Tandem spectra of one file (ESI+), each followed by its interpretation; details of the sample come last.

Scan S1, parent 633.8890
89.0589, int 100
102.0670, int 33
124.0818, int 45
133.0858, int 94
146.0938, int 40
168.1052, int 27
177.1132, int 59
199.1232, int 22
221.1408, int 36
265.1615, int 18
Small ions: 89.0589 C4H9O2+. Commonly read as 89.0589 (polyethylene glycol unit), though other structures fit. No confident formula. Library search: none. RT = 265 s

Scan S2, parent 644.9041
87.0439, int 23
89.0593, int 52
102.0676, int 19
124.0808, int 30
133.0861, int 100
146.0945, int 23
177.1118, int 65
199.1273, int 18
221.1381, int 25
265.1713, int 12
Small ions: 89.0593 C4H9O2+, 87.0439 C4H7O2+. Commonly read as 89.0593 (polyethylene glycol unit), though other structures fit. No confident formula. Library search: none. RT = 265 s

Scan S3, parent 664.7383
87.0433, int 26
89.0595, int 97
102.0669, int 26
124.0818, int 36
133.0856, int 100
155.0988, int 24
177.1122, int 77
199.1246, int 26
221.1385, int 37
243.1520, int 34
Small ions: 89.0595 C4H9O2+, 87.0433 C4H7O2+. Commonly read as 89.0595 (polyethylene glycol unit), though other structures fit. No confident formula. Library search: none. RT = 266 s

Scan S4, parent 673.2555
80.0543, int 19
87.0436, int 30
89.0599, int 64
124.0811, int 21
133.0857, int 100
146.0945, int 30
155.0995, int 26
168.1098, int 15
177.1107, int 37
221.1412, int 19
Small ions: 89.0599 C4H9O2+, 87.0436 C4H7O2+. Commonly read as 89.0599 (polyethylene glycol unit), though other structures fit. No confident formula. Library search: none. RT = 266 s

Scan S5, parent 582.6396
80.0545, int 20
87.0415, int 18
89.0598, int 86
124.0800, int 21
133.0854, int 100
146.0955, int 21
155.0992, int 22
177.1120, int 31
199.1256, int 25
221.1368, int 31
Small ions: 146.0955 C10H12N+, 89.0598 C4H9O2+. Commonly read as 89.0598 (polyethylene glycol unit), though other structures fit. No confident formula. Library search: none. RT = 266 s

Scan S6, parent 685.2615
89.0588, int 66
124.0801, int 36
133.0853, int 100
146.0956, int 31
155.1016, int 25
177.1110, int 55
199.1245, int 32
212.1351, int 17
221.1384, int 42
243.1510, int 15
Small ions: 146.0956 C10H12N+, 89.0588 C4H9O2+. Commonly read as 89.0588 (polyethylene glycol unit), though other structures fit. No confident formula. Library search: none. RT = 267 s

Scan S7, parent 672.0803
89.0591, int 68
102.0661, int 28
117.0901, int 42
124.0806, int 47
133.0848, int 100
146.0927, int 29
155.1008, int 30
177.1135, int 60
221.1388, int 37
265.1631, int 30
Small ions: 89.0591 C4H9O2+. Commonly read as 89.0591 (polyethylene glycol unit), though other structures fit. No confident formula. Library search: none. RT = 267 s

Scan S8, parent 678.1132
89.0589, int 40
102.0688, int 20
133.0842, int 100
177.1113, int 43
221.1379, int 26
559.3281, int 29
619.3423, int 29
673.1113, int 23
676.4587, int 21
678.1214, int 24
Small ions: 89.0589 C4H9O2+. Commonly read as 89.0589 (polyethylene glycol unit), though other structures fit. No confident formula. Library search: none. RT = 405 s

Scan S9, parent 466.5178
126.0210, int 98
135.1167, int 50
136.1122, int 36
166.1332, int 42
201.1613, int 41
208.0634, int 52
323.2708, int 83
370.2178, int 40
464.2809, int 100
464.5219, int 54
Small ions: 166.1332 C9H16N3+, 136.1122 C9H14N+, 135.1167 C10H15+. No confident formula. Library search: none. RT = 485 s

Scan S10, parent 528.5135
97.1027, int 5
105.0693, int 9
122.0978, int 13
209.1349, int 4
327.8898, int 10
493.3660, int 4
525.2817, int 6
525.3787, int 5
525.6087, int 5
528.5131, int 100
Best ion formula, uncertain: C36H66NO+. RT = 582 s

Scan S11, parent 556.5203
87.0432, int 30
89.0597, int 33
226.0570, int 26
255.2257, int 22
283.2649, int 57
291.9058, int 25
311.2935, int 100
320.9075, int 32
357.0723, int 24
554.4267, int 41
Small ions: 89.0597 C4H9O2+, 87.0432 C4H7O2+. Commonly read as 89.0597 (polyethylene glycol unit), though other structures fit. No confident formula. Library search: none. RT = 619 s

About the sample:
Species: Homo sapiens
MS platform: maXis
Preparation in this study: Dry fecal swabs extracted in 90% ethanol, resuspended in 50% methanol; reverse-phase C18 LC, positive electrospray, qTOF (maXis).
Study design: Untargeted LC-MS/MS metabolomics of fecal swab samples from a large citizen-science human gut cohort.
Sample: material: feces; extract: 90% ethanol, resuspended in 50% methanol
Title: AmericanGut3K dataset
